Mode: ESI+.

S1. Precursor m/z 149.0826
67.0294 100% "C3H3N2+ (C4H6N2 lost)", 68.0327 4%, 68.0498 5% "C4H6N+ (C3H3N3 lost)", 69.0451 3%, 81.0449 3%, 83.0606 3%, 91.0542 4%, 107.0604 6% "C6H7N2+ (CH2N2 lost)", 108.0563 4% "C5H6N3+ (C2H3N lost)", 108.0684 12% "C6H8N2+•", 109.0649 2%, 109.0764 9% "C6H9N2+ (CN2 lost)", 110.0715 8% "C5H8N3+ (C2HN lost)", 110.0840 3%, 111.0792 12%, 122.0715 8% "C6H8N3+ (HCN lost)", 124.0871 3%, 149.0823 16% "C7H9N4+ precursor"
Assignment: Ion C7H9N4+, likely [M+H]+ of C7H8N4; structure open. RT 5.7 min.
Possible structures for C7H8N4 [M+H]+ (probability): 22% (2,6-dimethylpyrimidin-4-yl)cyanamide, Cc1cc(NC#N)nc(C)n1; 14% (4,6-Dimethylpyrimidin-2-yl)cyanamide, Cc1cc(C)nc(NC#N)n1; 10% 5,7-dimethyl-[1,2,4]triazolo[1,5-a]pyrimidine, Cc1cc(C)n2ncnc2n1; 54% not listed

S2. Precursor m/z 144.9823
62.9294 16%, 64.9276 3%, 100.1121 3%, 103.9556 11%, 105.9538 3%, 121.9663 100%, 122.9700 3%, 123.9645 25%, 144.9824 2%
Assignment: Reads as inorganic or metal-containing ion. RT 5.9 min.

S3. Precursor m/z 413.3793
57.0704 3%, 69.0702 12% "C5H9+", 81.0701 3%, 83.0856 6% "C6H11+", 95.0855 4%, 97.1012 4%, 109.1013 2%, 111.1169 3%, 119.0858 5% "C9H11+", 149.0963 100% "C10H13O+", 150.0996 12%
Assignment: Ion C29H49O+, likely [M+H]+ of C29H48O; structure open. Class: Prenol lipids. RT 5.8 min.
Possible structures for C29H48O [M+H]+ (probability): 10% CC(C)=CCCC(C)CCCC(C)CCCC1(C)CCc2c(C)cc(C)c(C)c2O1 (in silico); 90% not listed

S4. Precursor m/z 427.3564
55.0547 4%, 57.0704 5% "C4H9+", 69.0702 23% "C5H9+", 71.0858 2%, 81.0701 6% "C6H9+", 83.0856 10% "C6H11+", 95.0855 6% "C7H11+", 97.1012 5% "C7H13+", 109.1013 5% "C8H13+", 111.1169 4%, 149.0963 8% "C10H13O+", 163.1118 5% "C11H15O+", 165.0911 100% "C10H13O2+", 166.0945 12%, 177.0910 6% "C11H13O2+", 191.1068 7% "C12H15O2+", 203.1070 5% "C13H15O2+", 205.1226 11% "C13H17O2+"
Assignment: Ion C29H47O2+, likely [M+H]+ of C29H46O2; structure open. Class: Prenol lipids. RT 5.8 min.
Possible structures for C29H46O2 [M+H]+ (probability): 49% CC(C)=CCCC(C)=CCCC(C)CCCC1(C)CCc2c(C)c(O)c(C)c(C)c2O1; 51% not listed

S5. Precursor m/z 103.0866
54.0343 2%, 55.0184 7% "C3H3O+ (CH8N2 lost)", 56.0500 17% "C3H6N+ (CH5NO lost)", 57.0533 2%, 58.0656 17% "C3H8N+ (CH3NO lost)", 59.0608 100% "C2H7N2+ (C2H4O lost)", 60.0448 34% "C2H6NO+ (C2H5N lost)", 60.0642 13%, 60.0813 9% "C3H10N+ (HNCO lost)", 61.0400 12%, 62.9295 79%, 64.0186 30%, 74.0602 3%, 74.0967 4%, 85.0761 6% "C4H9N2+ (H2O lost)", 86.0601 6% "C4H8NO+ (NH3 lost)", 86.0966 4%, 103.0867 5% "C4H11N2O+ precursor"
Assignment: Ion C4H11N2O+, likely [M+H]+ of C4H10N2O; structure open. RT 5.8 min.

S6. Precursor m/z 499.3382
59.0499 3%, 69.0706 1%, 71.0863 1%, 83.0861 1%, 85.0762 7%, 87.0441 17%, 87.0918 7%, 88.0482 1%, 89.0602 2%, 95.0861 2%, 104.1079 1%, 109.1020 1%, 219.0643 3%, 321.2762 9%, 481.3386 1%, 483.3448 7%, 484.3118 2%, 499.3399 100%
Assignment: Formula candidates: C26H47N2O7+, score 0.17. Low-mass fragments fit 109.1020 C8H13+, 104.1079 C5H14NO+, 95.0861 C7H11+, 89.0602 C4H9O2+, 87.0918 C4H11N2+, 87.0441 C4H7O2+, 85.0762 C4H9N2+, 83.0861 C6H11+, 71.0863 C5H11+, 69.0706 C5H9+, 59.0499 C3H7O+. RT 5.7 min.

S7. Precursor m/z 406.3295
81.0707 22% "C6H9+", 89.0603 12%, 95.0862 14% "C7H11+", 109.1025 11%, 121.1019 9% "C9H13+", 123.1180 9% "C9H15+", 126.0233 26%, 133.1025 9%, 145.1032 8%, 149.1343 11%, 174.9927 8%, 201.1669 9%, 343.1991 28%, 355.2681 10%, 360.3243 100% "C24H42NO+ (CH2O2 lost)", 361.2105 11%, 361.3316 20% "C24H43NO+•", 406.3307 100% "C25H44NO3+ precursor"
Assignment: Ion formula probably C25H44NO3+. RT 5.9 min.

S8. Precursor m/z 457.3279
69.0703 4% "C5H9+", 81.0701 6% "C6H9+", 83.0864 3% "C6H11+", 95.0855 6% "C7H11+", 107.0865 2% "C8H11+", 109.1015 5% "C8H13+", 119.0858 13% "C9H11+", 121.1027 3%, 123.1182 4%, 135.0822 3%, 135.1186 2%, 149.0980 3%, 165.0912 29% "C10H13O2+", 177.0933 2%, 203.1071 5% "C13H15O2+", 205.1227 8% "C13H17O2+", 403.2097 2%, 457.3292 100% "C29H45O4+ precursor"
Assignment: [M+H]+ of C29H44O4; a weak lead is CC(=CCCC(C)=CCCC1(C)CCc2c(C)c(O)c(C)c(C)c2O1)CCC=C(CO)CO or something close to it. Class: Prenol lipids. RT 5.8 min.
Possible structures for C29H44O4 [M+H]+ (probability): 15% CC(=CCCC(C)=CCCC1(C)CCc2c(C)c(O)c(C)c(C)c2O1)CCC=C(CO)CO; 5% CC(=CCCC1(C)CCc2c(C)c(O)c(C)c(C)c2O1)CCC=C(C)CCCC(C)C(=O)O (in silico); 80% not listed

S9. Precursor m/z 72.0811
54.0344 3%, 55.0184 3%, 55.0422 2%, 55.0547 14% "C4H7+ (NH3 lost)", 56.0500 9% "C3H6N+ (CH4 lost)", 57.0578 4%, 58.0297 1%, 72.0811 100% "C4H10N+ precursor"
Assignment: Ion C4H10N+, likely [M+H]+ of C4H9N; structure open. RT 5.9 min.
Possible structures for C4H9N [M+H]+ (probability): 26% Pyrrolidine, C1CCNC1; 8% 3-Buten-1-amine, C=CCCN; 3% cyclopropyl(methanidyl)azanium, [CH2-][NH2+]C1CC1; 63% not listed

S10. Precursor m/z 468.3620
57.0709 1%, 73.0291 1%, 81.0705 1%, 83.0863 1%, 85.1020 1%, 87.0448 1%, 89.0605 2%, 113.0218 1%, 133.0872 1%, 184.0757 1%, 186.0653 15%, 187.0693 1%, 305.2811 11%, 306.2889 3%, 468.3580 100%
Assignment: Low-mass fragments fit 89.0605 C4H9O2+, 87.0448 C4H7O2+, 85.1020 C6H13+. Possible markers: 89.0605 (polyethylene glycol unit). RT 5.9 min.

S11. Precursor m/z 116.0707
56.0500 5% "C3H6N+ (C2H4O2 lost)", 58.0656 5% "C3H8N+ (C2H2O2 lost)", 59.0370 10%, 59.0608 6%, 60.0449 8% "C2H6NO+ (C3H4O lost)", 70.0654 100% "C4H8N+ pyrrolinium (proline/pyrrolidine immonium)", 71.0613 4%, 71.0688 6%, 72.0811 28% "C4H10N+ (CO2 lost)", 73.0763 10%, 74.0967 6%, 75.0555 14%, 77.0137 5%, 98.0965 9%, 100.0394 6% "C4H6NO2+ (CH4 lost)", 100.0757 4%, 100.1121 9%, 116.0707 13% "C5H10NO2+ precursor"
Assignment: Likely Proline, O=C(O)C1CCCN1 (C5H9NO2, [M+H]+). Class: Carboxylic acids and derivatives. RT 5.9 min.
Possible structures for C5H9NO2 [M+H]+ (probability): 71% Proline, O=C(O)C1CCCN1; 5% 2-(prop-1-enylamino)acetic acid, CC=CNCC(=O)O; 24% not listed

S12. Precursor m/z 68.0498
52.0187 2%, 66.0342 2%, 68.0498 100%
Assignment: Ion C4H6N+, likely [M+H]+ of C4H5N; structure open. RT 6.0 min.

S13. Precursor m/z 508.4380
57.0704 5% "C4H9+", 69.0702 14% "C5H9+", 71.0859 4% "C5H11+", 81.0700 5% "C6H9+", 83.0857 8% "C6H11+", 89.0597 5%, 95.0855 4% "C7H11+", 97.1013 6% "C7H13+", 149.0963 6% "C10H13O+", 163.1120 5% "C11H15O+", 165.0912 100% "C10H13O2+", 166.0945 12%, 177.0911 4%, 191.1069 6% "C12H15O2+", 203.1071 5% "C13H15O2+", 205.1227 12% "C13H17O2+", 427.3574 49% "C29H47O2+ (C2H11NO2 lost)", 428.3610 20%
Assignment: Ion formula probably C31H58NO4+. RT 5.8 min.

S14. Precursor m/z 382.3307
55.0547 5% "C4H7+", 59.0500 2%, 69.0708 4% "C5H9+", 72.0811 100% "C4H10N+", 73.0845 4%, 81.0701 4% "C6H9+", 83.0863 3%, 87.0442 24% "C4H7O2+", 95.0866 5% "C7H11+", 107.0866 2%, 109.1014 5% "C8H13+", 118.0864 90% "C5H12NO2+", 119.0902 5%, 121.1026 3%, 135.1188 3%, 336.3311 3%
Assignment: Tentatively the lipid FA 18:1 amide of valine (C23H43NO3, [M+H]+). RT 5.8 min.

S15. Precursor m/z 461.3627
57.0704 30% "C4H9+", 69.0702 61% "C5H9+", 71.0858 24% "C5H11+", 81.0700 36% "C6H9+", 83.0856 47% "C6H11+", 95.0855 37% "C7H11+", 97.1012 40% "C7H13+", 109.1014 29% "C8H13+", 111.1169 25% "C8H15+", 119.0857 25% "C9H11+", 123.1171 19% "C9H15+", 137.0601 24% "C8H9O2+", 138.0679 52% "C8H10O2+•", 139.0757 24% "C8H11O2+", 165.0910 100% "C10H13O2+", 167.0702 39% "C9H11O3+", 205.1229 17% "C13H17O2+", 427.3550 25%
Assignment: Ion formula probably C29H49O4+. RT 6.0 min.

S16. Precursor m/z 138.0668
56.0500 30% "C3H6N+ (C3H2N2O lost)", 58.0292 10% "C2H4NO+ (C4H4N2 lost)", 69.0451 12% "C3H5N2+ (C3H3NO lost)", 70.0654 7% "C4H8N+ (C2N2O lost)", 81.0450 8% "C4H5N2+ (C2H3NO lost)", 83.0605 7% "C4H7N2+ (C2HNO lost)", 95.0604 16% "C5H7N2+ (HNCO lost)", 96.0557 24% "C4H6N3+ (C2H2O lost)", 96.0808 7%, 97.0637 9%, 97.0762 30%, 98.0713 100%, 99.0553 16% "C4H7N2O+ (C2HN lost)", 111.0554 33% "C5H7N2O+ (HCN lost)", 116.9721 17%, 121.0763 12%, 122.0714 69%, 138.0665 20% "C6H8N3O+ precursor"
Assignment: Ion formula probably C6H8N3O+. RT 5.9 min.

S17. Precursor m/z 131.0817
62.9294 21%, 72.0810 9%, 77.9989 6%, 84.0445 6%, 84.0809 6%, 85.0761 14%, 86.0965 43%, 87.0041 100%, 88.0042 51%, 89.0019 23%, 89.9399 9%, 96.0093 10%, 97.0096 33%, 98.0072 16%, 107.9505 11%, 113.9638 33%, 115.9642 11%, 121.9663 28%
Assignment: Composition C5H11N2O2+; not identified further. This scan alone may not settle the call. Much of the strong signal is not assigned to this ion. RT 5.9 min.

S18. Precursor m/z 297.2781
57.0704 72% "C4H9+", 69.0702 100% "C5H9+", 71.0858 55% "C5H11+", 81.0700 81% "C6H9+", 83.0856 94% "C6H11+", 93.0699 41% "C7H9+", 95.0855 96% "C7H11+", 97.0648 39% "C6H9O+", 97.1012 95% "C7H13+", 107.0856 51% "C8H11+ (C11H26O2 lost)", 109.1013 59% "C8H13+ (C11H24O2 lost)", 111.1169 47% "C8H15+ (C11H22O2 lost)", 121.1013 91% "C9H13+ (C10H24O2 lost)", 135.1170 99% "C10H15+ (C9H22O2 lost)", 149.1326 67% "C11H17+ (C8H20O2 lost)", 163.1481 37% "C12H19+ (C7H18O2 lost)", 247.2417 100% "C18H31+ (CH6O2 lost)", 265.2521 65% "C18H33O+ (CH4O lost)"
Assignment: Tentatively the lipid FA 18:1 methyl ester (C19H36O2, [M+H]+). RT 5.7 min.

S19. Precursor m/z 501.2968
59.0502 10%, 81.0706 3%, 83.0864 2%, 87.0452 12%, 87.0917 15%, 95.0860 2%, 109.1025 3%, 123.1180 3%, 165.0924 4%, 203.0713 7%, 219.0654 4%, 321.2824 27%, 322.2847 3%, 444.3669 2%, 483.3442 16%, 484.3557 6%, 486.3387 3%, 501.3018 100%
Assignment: Ion formula probably C24H47NaO7P+. Another ion of the same compound would help confirm this. RT 5.7 min.

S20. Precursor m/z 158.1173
56.0500 19% "C3H6N+ (C5H10O2 lost)", 66.0342 17% "C4H4N+ (C4H12O2 lost)", 69.0702 12% "C5H9+ (C3H7NO2 lost)", 70.0654 8% "C4H8N+ (C4H8O2 lost)", 71.0606 8%, 77.0137 8%, 86.0965 49% "C5H12N+ (C3H4O2 lost)", 87.0553 18%, 102.0550 17% "C4H8NO2+ (C4H8 lost)", 112.1122 100% "C7H14N+ (CH2O2 lost)", 113.1155 11%, 118.0401 14%, 120.0558 17%, 130.1230 8% "C7H16NO+ (CO lost)", 133.0637 20%, 136.0509 11%, 138.0665 15%, 158.1174 15% "C8H16NO2+ precursor"
Assignment: Ion C8H16NO2+, likely [M+H]+ of C8H15NO2; structure open. RT 5.9 min.
Possible structures for C8H15NO2 [M+H]+ (probability): 19% 2-methyl-4-(2-methylpropyl)-1,3-oxazolidin-5-one, CC(C)CC1NC(C)OC1=O; 81% not listed

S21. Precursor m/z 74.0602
56.0500 45% "C3H6N+ (H2O lost)", 57.0339 3% "C3H5O+ (NH3 lost)", 57.0451 2%, 57.0534 2%, 58.0293 3% "C2H4NO+ (CH4 lost)", 59.0371 2%, 74.0603 100% "C3H8NO+ precursor"
Assignment: Composition C3H8NO+; not identified further. May be an in-source fragment. RT 5.8 min.

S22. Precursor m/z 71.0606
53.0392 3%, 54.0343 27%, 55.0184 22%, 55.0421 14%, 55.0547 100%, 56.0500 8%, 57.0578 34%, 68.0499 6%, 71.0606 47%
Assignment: Ion C3H7N2+, likely [M+H]+ of C3H6N2; structure open. RT 5.9 min.

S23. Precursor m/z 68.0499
52.0188 2% "C3H2N+ (CH4 lost)", 66.0342 2%, 68.0499 100% "C4H6N+ precursor"
Assignment: Ion C4H6N+, likely [M+H]+ of C4H5N; structure open. RT 5.8 min.
Possible structures for C4H5N [M+H]+ (probability): 24% Pyrrole, c1cc[nH]c1; 76% not listed

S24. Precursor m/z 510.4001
57.0704 36% "C4H9+", 59.0496 9% "C3H7O+", 69.0708 5% "C5H9+", 71.0859 33% "C5H11+", 73.0287 73% "C3H5O2+", 85.1013 21% "C6H13+", 87.0441 24% "C4H7O2+", 89.0598 100% "C4H9O2+", 104.1069 11%, 133.0862 59% "C6H13O3+", 153.0567 7%, 165.0933 5%, 177.1125 17% "C8H17O4+", 184.0760 6%, 239.1529 5%, 283.1745 38% "C12H27O7+", 465.3795 7% "C25H53O7+ (CH3NO lost)", 510.4067 5%
Assignment: Ion C26H56NO8+, likely [M+NH4]+ of C26H52O8; structure open. RT 5.7 min.
Possible structures for C26H52O8 [M+NH4]+ (probability): 30% CCCCCCCCCCCCCC(=O)OCCOCCOCCOCCOCCOCCO; 70% not listed

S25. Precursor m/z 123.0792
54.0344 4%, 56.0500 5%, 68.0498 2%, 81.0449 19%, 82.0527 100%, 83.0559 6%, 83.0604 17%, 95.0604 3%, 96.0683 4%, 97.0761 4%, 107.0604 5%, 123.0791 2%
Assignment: Low-mass fragments fit 107.0604 C6H7N2+, 83.0604 C4H7N2+, 81.0449 C4H5N2+. RT 5.8 min.

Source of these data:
Source: Mus musculus
MS platform: Q-Exactive
Preparation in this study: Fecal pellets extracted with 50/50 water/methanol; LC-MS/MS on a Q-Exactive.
Sample: treatment: room air control; genotype: LDLR knockout; setting: On counter; cage: 11; material: feces; dose: 4 weeks; medium: high-fat diet; extract: 50/50 water/methanol; latitude and longitude as deposited: 32.84 N, 117.26 W; time: collection 4
Title: Mouse Fecal Metabolites
